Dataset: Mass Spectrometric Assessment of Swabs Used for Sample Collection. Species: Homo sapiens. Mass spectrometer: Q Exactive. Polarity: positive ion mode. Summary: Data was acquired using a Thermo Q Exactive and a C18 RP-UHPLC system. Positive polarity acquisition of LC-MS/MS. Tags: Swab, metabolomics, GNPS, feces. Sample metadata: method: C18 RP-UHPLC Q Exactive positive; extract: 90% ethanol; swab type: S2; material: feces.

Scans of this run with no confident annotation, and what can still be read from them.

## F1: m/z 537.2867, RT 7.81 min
* 57.070 (4%) "C4H9+"
* 71.086 (8%) "C5H11+"
* 81.070 (2%) "C6H9+"
* 85.101 (2%) "C6H13+"
* 89.060 (11%)
* 93.070 (1%) "C7H9+"
* 95.085 (2%) "C7H11+"
* 97.101 (1%) "C7H13+"
* 109.101 (2%) "C8H13+"
* 133.086 (4%)
* 407.222 (1%) "C27H27N4+"
* 422.248 (2%) "C30H32NO+"
* 436.260 (2%)
* 437.273 (11%)
* 509.292 (27%) "C32H37N4O2+ (CO lost)"
* 510.294 (2%)
* 522.260 (2%)
* 537.286 (100%) "C33H37N4O3+ precursor"
Identity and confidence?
Best ion formula, uncertain: C33H37N4O3+. This scan alone may not settle the call.

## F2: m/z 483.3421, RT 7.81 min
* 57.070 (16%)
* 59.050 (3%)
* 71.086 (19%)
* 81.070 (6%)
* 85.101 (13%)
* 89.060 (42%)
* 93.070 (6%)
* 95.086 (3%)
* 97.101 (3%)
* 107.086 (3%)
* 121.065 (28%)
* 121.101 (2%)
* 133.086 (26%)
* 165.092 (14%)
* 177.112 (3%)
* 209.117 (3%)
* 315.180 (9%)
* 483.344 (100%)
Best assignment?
Fragments with one fitting formula: 133.086 C6H13O3+, 121.101 C9H13+, 121.065 C8H9O+, 107.086 C8H11+, 97.101 C7H13+, 95.086 C7H11+, 93.070 C7H9+, 89.060 C4H9O2+, 85.101 C6H13+, 81.070 C6H9+, 71.086 C5H11+, 59.050 C3H7O+, 57.070 C4H9+. Possible markers: 133.086 (polyethylene glycol unit), 89.060 (polyethylene glycol unit). No confident formula. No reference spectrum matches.

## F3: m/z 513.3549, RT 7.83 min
* 57.070 (15%) "C4H9+"
* 67.055 (4%) "C5H7+"
* 69.070 (4%) "C5H9+"
* 71.086 (7%) "C5H11+"
* 85.102 (6%) "C6H13+"
* 87.044 (3%) "C4H7O2+"
* 89.060 (10%)
* 125.097 (3%) "C8H13O+"
* 142.027 (12%) "C6H6O4+•"
* 159.005 (3%) "C7H4NaO3+"
* 331.227 (4%) "C21H31O3+"
* 397.271 (37%) "C24H38NaO3+"
* 415.278 (5%)
* 455.315 (4%)
* 513.357 (100%) "C30H50NaO5+ precursor"
What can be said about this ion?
Best ion formula, uncertain: C30H50NaO5+. Another ion of the same compound would help confirm this.
